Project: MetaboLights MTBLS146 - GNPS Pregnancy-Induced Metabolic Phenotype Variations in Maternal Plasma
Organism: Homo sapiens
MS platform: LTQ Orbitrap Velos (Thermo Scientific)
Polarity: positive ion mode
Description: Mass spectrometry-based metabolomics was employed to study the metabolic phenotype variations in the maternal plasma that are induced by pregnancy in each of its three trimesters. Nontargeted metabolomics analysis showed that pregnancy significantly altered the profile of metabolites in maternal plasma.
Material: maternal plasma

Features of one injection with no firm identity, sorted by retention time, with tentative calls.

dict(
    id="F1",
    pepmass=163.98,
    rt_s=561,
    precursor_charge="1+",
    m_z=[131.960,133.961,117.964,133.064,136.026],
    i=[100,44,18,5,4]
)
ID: Likely inorganic or metal-containing ion. A better scan would help confirm this.

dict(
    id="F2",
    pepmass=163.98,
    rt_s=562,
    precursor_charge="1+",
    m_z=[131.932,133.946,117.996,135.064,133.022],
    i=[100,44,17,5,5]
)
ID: Likely inorganic or metal-containing ion. A better scan would help confirm this.

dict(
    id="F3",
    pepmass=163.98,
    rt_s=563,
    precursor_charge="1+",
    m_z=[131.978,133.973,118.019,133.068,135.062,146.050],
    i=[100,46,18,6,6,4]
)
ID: Likely inorganic or metal-containing ion. A better scan would help confirm this.

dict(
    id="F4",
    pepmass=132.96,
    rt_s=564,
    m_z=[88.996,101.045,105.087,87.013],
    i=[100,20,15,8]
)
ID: Likely inorganic or metal-containing ion. A better scan would help confirm this.

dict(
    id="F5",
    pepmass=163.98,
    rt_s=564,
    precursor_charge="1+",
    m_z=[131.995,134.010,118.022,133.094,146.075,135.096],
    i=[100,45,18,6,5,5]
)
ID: Likely inorganic or metal-containing ion. A better scan would help confirm this.

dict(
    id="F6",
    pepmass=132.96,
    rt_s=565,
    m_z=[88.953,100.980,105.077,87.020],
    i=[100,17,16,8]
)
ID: Likely inorganic or metal-containing ion. A better scan would help confirm this.

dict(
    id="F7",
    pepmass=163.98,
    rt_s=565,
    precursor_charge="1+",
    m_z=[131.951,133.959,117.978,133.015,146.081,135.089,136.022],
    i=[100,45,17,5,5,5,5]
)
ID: Probably not a sample metabolite as such: iron adduct ion, FeC6H6NO+. A better scan would help confirm this.

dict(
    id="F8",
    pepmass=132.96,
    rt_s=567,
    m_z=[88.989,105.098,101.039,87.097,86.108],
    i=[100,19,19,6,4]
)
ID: Likely inorganic or metal-containing ion. A better scan would help confirm this.
